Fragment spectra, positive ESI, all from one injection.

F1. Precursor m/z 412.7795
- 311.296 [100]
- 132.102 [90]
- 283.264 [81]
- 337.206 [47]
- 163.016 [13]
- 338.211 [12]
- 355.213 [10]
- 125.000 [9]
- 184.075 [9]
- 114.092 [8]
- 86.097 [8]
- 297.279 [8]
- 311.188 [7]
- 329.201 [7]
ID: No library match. No confident formula. By mass alone: 86.097 C5H12N+. tR 7.3 min.

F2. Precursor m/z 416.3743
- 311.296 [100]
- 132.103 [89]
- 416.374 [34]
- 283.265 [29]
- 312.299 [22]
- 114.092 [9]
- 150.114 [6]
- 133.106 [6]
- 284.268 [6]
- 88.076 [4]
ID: Tentatively CCCCCCCCCCCCCCCCCC(=O)OCCN(CCO)CCO or a related isomer (C24H49NO4, [M+H]+). Likely class: Fatty Acyls. Confidence 0.62. tR 7.3 min.
Possible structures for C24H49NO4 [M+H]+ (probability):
  CCCCCCCCCCCCCCCCCC(=O)OCCN(CCO)CCO, p=0.62
  something else, p=0.38
Fragment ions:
  88.076 C4H10NO+
  114.092 C6H12NO+
  132.103 C6H14NO2+
  150.114 C6H16NO3+
  283.265 C18H35O2+ (C6H15NO2 lost)
  311.296 C20H39O2+ (C4H11NO2 lost)
  416.374 C24H50NO4+ (precursor)

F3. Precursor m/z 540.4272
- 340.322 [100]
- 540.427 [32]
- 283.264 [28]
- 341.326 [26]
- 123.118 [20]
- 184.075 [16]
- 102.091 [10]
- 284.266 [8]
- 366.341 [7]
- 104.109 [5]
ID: Ion C31H58NO6+, likely [M+H]+ of C31H57NO6; structure open. Confidence 0.80. tR 7.3 min.
Possible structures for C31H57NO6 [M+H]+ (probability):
  CCCCCCCCCCCCCCCC(=O)OCCN1C(C)(C)CC(OC(=O)CCC(=O)O)CC1(C)C (in silico), p=0.23
  something else, p=0.77
Fragment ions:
  102.091 C5H12NO+
  123.118 C9H15+
  184.075 C9H12O4+•
  283.264 C18H35O2+
  340.322 C21H42NO2+
  366.341 C23H44NO2+ (C8H14O4 lost)
  540.427 C31H58NO6+ (precursor)

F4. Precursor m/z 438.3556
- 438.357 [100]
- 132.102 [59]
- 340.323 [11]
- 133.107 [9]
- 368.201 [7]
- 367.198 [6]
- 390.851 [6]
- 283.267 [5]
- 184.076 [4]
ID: Ion C24H49NNaO4+, likely [M+Na]+ of C24H49NO4; structure open. Likely class: Fatty Acyls. Confidence 0.83. tR 7.3 min.
Possible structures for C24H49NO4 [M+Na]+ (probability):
  CCCCCCCCCCCCCCCCCC(=O)OCCN(CCO)CCO, p=0.45
  something else, p=0.55
Fragment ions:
  132.102 C6H14NO2+
  340.323 C21H42NO2+ (C3H7NaO2 lost)
  438.357 C24H49NNaO4+ (precursor)

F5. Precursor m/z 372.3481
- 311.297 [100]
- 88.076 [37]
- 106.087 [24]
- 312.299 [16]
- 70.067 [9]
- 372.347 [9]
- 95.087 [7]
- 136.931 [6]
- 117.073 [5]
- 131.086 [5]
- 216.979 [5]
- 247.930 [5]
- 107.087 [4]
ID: Tentatively N,N-bis(2-hydroxyethyl)octadecanamide, CCCCCCCCCCCCCCCCCC(=O)N(CCO)CCO or a related isomer (C22H45NO3, [M+H]+). Likely class: Fatty Acyls. Confidence 0.51. tR 7.4 min.
Possible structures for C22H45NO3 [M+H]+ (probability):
  N,N-bis(2-hydroxyethyl)octadecanamide, CCCCCCCCCCCCCCCCCC(=O)N(CCO)CCO, p=0.35
  2-(2-hydroxyethylamino)ethyl octadecanoate, CCCCCCCCCCCCCCCCCC(=O)OCCNCCO, p=0.04
  something else, p=0.61
Fragment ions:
  88.076 C4H10NO+
  95.087 C7H11+
  106.087 C4H12NO2+
  107.087 C8H11+
  131.086 C10H11+
  311.297 C20H39O2+ (C2H7NO lost)
  372.347 C22H46NO3+ (precursor)

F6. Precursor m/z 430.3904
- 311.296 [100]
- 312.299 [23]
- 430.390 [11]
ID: Tentatively bis(2-hydroxyethyl)-methyl-(2-octadecanoyloxyethyl)azanium, CCCCCCCCCCCCCCCCCC(=O)OCC[N+](C)(CCO)CCO or a related isomer (C25H52NO4, [M]+). Confidence 0.62. tR 7.4 min.
Possible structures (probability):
  bis(2-hydroxyethyl)-methyl-(2-octadecanoyloxyethyl)azanium, CCCCCCCCCCCCCCCCCC(=O)OCC[N+](C)(CCO)CCO as [M]+, p=0.62
  2-(2-prop-2-enoxyethoxy)ethyl octadecanoate, C=CCOCCOCCOC(=O)CCCCCCCCCCCCCCCCC as [M+NH4]+, p=0.04
  2-[2-[2-(methylamino)ethoxy]ethoxy]ethyl octadecanoate, CCCCCCCCCCCCCCCCCC(=O)OCCOCCOCCNC as [M+H]+, p=0.03
  something else, p=0.31
Fragment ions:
  311.296 C20H39O2+ (C5H13NO2 lost)
  430.390 C25H52NO4+ (precursor)

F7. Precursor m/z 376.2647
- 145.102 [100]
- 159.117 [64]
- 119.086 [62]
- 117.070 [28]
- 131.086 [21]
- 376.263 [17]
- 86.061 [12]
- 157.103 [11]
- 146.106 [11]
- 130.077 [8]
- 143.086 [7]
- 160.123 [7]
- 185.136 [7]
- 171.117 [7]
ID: Ion C26H34NO+, likely [M+H]+ of C26H33NO; structure open. Confidence 0.87. tR 7.5 min.
Fragment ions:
  86.061 C4H8NO+
  117.070 C9H9+
  119.086 C9H11+
  131.086 C10H11+
  143.086 C11H11+
  145.102 C11H13+
  157.103 C12H13+
  159.117 C12H15+
  376.263 C26H34NO+ (precursor)

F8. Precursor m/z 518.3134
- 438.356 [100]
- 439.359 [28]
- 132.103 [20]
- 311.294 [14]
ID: Ion C24H49NNaO7S+, likely [M+Na]+ of C24H49NO7S; structure open. Confidence 0.89. tR 7.5 min.
Possible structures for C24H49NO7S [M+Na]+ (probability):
  CCCCCCCCCCCCCCCCCC(=O)OCCN(CCO)CCOS(=O)(=O)O (in silico), p=0.21
  something else, p=0.79
Fragment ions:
  132.103 C6H14NO2+
  311.294 C20H39O2+
  438.356 C24H49NNaO4+ (SO3 lost)

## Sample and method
Species: Mus musculus
MS platform: impact
Preparation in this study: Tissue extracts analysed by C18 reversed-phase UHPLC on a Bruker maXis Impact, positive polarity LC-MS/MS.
Treatment: Trichomonas colonization
Method: C18 RP-UHPLC positive maXis Impact
Material: cervix
Repository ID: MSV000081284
